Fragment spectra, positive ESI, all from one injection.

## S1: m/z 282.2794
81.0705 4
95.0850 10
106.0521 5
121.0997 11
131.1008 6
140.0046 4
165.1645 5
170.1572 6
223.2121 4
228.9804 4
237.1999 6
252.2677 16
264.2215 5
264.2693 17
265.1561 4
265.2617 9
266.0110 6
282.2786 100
Mass differences fit H2O to 264.2693, CH2O to 252.2677. Fragments: 252.2677 C17H34N+, 95.0850 C7H11+, 81.0705 C6H9+. The ion is C18H36NO+. Possibly formed in the source. Elutes at 356 s.

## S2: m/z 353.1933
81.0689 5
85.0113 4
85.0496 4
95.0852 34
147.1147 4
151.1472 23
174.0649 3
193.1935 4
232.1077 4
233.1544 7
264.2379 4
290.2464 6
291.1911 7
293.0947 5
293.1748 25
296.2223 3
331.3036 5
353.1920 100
Peaks explained: 293.1748 C17H25O4+, 151.1472 C11H19+, 95.0852 C7H11+, 81.0689 C6H9+. Best ion formula, uncertain: C17H30NaO6+. Elutes at 354 s.

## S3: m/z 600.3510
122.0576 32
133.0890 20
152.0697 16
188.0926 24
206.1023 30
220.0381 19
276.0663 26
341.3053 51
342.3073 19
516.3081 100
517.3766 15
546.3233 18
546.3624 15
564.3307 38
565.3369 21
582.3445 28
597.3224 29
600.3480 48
Best ion formula, uncertain: C27H55NO11P+. Another ion of the same compound would help confirm this. Elutes at 355 s.

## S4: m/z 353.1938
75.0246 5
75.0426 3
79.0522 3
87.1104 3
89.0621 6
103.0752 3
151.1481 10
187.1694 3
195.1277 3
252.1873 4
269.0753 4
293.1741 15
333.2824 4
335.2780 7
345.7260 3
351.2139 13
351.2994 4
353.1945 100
Fragment formulas: 293.1741 C17H25O4+, 187.1694 C11H23O2+, 151.1481 C11H19+. Best ion formula, uncertain: C17H30NaO6+. Elutes at 354 s.

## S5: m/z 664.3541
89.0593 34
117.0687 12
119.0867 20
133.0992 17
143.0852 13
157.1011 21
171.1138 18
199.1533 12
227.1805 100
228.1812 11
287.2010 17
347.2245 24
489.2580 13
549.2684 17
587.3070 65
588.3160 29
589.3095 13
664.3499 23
Best ion formula, uncertain: C31H54NO14+. Another ion of the same compound would help confirm this. Elutes at 354 s.

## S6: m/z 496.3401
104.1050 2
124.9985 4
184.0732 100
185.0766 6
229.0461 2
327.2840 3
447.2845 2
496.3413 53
The ion is C24H51NO7P+. Class: Glycerophospholipids. A better scan would help confirm this. Elutes at 354 s.

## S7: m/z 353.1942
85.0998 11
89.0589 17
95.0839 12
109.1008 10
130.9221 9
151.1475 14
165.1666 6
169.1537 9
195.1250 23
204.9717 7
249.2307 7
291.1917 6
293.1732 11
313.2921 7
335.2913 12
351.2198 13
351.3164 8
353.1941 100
Mass differences fit C2H4O2 to 293.1732. Best ion formula, uncertain: C17H30NaO6+. A better scan would help confirm this. Elutes at 355 s.

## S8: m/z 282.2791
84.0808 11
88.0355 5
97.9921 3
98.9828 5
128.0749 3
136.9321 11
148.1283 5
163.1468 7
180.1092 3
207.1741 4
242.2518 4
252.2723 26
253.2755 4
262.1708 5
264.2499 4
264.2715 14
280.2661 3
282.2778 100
Best ion formula, uncertain: C18H36NO+. Possibly formed in the source. Elutes at 354 s.

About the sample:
Source: Homo sapiens
Instrument: maXis
Study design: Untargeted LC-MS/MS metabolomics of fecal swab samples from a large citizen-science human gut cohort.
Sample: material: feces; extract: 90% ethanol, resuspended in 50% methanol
Study: AmericanGut3K dataset
